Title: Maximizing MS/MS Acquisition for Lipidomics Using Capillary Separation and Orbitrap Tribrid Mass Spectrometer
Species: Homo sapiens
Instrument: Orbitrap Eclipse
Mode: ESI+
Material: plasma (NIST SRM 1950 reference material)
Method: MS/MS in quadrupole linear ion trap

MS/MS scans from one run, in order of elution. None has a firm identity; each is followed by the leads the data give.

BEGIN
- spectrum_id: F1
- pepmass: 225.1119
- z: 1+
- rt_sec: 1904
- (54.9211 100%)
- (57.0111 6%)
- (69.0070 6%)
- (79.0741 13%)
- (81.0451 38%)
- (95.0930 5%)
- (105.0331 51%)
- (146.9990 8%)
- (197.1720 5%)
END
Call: The ion is C12H17O4+. This scan alone may not settle the call.

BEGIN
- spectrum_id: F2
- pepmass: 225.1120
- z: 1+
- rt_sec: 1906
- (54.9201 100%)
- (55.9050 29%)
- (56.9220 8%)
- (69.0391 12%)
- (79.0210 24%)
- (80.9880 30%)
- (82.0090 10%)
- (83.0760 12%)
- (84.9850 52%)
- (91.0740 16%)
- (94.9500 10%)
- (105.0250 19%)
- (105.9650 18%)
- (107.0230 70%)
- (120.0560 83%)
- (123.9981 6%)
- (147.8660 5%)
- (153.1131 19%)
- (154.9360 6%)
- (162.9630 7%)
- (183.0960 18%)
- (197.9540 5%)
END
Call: The ion is C12H17O4+. This scan alone may not settle the call. Some main peaks are unassigned, so the spectrum may be mixed.

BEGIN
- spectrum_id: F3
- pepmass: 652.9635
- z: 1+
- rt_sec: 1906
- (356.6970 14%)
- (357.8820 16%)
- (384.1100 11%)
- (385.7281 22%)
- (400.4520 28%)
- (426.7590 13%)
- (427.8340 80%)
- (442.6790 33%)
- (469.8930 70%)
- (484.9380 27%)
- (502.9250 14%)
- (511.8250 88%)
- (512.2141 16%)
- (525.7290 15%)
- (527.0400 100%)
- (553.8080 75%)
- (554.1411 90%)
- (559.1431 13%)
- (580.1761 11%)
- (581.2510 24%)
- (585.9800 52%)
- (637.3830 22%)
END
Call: Likely inorganic or metal-containing ion. (p = 0.65)

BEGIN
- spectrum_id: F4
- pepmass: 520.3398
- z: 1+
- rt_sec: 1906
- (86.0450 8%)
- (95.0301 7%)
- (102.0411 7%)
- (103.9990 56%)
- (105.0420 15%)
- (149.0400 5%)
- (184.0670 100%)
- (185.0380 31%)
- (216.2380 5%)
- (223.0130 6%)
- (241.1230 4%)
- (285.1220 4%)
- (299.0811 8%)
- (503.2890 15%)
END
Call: The ion is C26H51NO7P+. Some main peaks are unassigned, so the spectrum may be mixed.

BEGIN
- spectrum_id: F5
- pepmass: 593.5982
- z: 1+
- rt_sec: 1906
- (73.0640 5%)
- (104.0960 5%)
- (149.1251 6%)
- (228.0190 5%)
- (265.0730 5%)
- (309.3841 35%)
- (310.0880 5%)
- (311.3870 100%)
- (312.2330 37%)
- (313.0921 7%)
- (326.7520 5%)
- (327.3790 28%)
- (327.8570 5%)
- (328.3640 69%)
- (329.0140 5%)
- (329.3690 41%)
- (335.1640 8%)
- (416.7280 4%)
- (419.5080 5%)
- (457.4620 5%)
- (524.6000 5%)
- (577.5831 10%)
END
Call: The ion is C38H77N2O2+. This scan alone may not settle the call. Some main peaks are unassigned, so the spectrum may be mixed.

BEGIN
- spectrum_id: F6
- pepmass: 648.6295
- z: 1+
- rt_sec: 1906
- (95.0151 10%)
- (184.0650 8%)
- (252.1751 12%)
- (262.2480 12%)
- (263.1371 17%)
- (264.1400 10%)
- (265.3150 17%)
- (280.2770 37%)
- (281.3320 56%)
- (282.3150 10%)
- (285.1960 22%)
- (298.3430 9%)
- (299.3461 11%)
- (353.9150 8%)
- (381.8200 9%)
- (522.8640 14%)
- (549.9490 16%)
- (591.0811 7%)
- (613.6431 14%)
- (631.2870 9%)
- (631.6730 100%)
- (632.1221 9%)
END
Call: Ion formula probably C42H82NO3+. Some main peaks are unassigned, so the spectrum may be mixed.

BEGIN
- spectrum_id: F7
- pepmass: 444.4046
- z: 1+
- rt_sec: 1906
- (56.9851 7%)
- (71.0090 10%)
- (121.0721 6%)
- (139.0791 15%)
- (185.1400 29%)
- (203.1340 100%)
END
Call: Ion formula probably C26H54NO4+. This scan alone may not settle the call. Some main peaks are unassigned, so the spectrum may be mixed.

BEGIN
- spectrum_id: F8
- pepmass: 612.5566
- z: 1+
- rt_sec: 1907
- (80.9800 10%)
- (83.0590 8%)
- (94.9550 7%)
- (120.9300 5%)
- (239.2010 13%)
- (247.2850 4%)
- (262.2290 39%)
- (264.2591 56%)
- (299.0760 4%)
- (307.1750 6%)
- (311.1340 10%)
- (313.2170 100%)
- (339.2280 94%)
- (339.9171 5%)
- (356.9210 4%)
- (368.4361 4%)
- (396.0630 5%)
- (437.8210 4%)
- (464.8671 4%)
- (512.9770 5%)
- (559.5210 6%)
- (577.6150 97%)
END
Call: Ion formula probably C37H74NO5+.

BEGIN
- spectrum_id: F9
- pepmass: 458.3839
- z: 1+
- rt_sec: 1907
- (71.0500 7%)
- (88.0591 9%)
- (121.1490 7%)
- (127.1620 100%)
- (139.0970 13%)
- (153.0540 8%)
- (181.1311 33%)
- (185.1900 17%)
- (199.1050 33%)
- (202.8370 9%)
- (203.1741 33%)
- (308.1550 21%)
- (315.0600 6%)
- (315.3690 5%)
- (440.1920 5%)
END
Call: Unassigned.

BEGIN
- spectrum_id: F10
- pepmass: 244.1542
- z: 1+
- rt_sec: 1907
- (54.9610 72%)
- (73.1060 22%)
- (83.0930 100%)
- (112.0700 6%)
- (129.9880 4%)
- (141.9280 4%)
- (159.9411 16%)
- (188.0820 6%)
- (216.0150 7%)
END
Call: Ion formula probably C12H22NO4+. Some main peaks are unassigned, so the spectrum may be mixed.

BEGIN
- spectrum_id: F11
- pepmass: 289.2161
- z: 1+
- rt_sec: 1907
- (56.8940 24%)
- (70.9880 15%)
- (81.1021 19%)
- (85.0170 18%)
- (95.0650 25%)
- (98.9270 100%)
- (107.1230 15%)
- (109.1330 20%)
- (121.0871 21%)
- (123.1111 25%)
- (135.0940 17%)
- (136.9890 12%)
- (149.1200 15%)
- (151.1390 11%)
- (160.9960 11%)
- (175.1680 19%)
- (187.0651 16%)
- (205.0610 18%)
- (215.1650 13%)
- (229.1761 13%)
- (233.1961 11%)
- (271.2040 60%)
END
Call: Ion formula probably C19H29O2+. Some main peaks are unassigned, so the spectrum may be mixed.

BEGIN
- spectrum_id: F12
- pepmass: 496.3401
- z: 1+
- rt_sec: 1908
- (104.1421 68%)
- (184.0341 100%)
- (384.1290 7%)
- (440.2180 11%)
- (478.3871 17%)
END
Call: Ion formula probably C24H51NO7P+. This scan alone may not settle the call. Some main peaks are unassigned, so the spectrum may be mixed.

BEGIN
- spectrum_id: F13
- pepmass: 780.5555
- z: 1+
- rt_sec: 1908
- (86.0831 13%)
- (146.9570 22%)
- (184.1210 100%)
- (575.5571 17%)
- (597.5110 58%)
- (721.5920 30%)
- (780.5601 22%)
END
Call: Ion formula probably C44H79NO8P+. This scan alone may not settle the call. Some main peaks are unassigned, so the spectrum may be mixed.

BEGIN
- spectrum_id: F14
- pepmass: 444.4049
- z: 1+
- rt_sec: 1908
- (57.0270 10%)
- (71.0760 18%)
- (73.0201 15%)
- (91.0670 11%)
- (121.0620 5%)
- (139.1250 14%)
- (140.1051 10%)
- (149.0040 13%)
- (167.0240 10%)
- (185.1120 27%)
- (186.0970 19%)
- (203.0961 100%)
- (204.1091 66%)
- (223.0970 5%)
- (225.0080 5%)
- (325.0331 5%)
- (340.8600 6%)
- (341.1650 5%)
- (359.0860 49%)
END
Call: Ion formula probably C26H54NO4+. Some main peaks are unassigned, so the spectrum may be mixed.

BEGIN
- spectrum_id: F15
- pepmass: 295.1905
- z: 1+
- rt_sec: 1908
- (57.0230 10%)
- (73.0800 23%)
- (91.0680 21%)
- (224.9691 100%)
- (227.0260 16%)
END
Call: Likely siloxane background ion. This scan alone may not settle the call. (p = 0.93)

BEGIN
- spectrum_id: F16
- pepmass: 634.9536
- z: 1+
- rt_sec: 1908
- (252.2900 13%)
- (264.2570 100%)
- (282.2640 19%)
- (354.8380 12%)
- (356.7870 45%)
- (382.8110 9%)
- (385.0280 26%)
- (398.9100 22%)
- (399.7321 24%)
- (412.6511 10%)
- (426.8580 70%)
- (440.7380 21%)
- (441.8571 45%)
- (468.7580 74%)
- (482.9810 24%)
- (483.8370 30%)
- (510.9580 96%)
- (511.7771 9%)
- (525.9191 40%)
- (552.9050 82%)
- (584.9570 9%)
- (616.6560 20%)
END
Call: Likely inorganic or metal-containing ion. (p = 0.65)

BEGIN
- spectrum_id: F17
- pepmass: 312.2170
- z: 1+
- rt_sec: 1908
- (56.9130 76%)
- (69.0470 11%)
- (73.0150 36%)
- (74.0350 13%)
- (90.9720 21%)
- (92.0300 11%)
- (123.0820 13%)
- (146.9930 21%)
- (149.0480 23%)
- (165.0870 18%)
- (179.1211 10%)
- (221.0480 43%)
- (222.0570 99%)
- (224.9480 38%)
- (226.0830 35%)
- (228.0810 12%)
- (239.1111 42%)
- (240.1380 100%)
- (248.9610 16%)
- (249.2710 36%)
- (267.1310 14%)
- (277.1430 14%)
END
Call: Ion formula probably C17H30NO4+. Some main peaks are unassigned, so the spectrum may be mixed.

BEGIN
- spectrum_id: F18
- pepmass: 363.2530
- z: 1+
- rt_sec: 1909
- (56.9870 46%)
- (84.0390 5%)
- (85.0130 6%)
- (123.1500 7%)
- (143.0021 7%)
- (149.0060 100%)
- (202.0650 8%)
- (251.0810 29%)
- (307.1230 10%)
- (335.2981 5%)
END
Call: Ion formula probably C22H35O4+. Some main peaks are unassigned, so the spectrum may be mixed.

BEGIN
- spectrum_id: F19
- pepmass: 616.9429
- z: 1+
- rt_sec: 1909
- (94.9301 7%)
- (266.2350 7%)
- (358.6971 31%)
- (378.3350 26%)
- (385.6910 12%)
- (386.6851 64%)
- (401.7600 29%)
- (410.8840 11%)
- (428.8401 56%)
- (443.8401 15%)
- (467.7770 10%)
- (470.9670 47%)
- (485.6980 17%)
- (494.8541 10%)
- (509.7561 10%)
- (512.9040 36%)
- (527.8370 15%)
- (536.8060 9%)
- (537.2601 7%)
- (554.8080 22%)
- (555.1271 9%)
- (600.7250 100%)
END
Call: Likely inorganic or metal-containing ion. (p = 0.65)

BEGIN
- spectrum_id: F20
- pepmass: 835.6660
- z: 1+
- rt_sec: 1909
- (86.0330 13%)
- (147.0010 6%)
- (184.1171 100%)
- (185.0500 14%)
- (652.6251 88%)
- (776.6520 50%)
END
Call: C47H93N2NaO6P+; most likely C47H93N2O6P as [M+Na]+. No structure assigned. Likely class: Sphingolipids. This scan alone may not settle the call. (p = 0.85)

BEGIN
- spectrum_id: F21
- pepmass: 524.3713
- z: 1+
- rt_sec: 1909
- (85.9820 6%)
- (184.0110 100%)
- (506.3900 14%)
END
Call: Ion formula probably C26H55NO7P+. This scan alone may not settle the call. Some main peaks are unassigned, so the spectrum may be mixed.

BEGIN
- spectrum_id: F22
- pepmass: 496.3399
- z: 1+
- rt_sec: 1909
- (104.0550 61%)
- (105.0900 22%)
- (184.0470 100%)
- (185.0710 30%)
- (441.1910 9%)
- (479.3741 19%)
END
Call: Ion formula probably C24H51NO7P+. Some main peaks are unassigned, so the spectrum may be mixed.
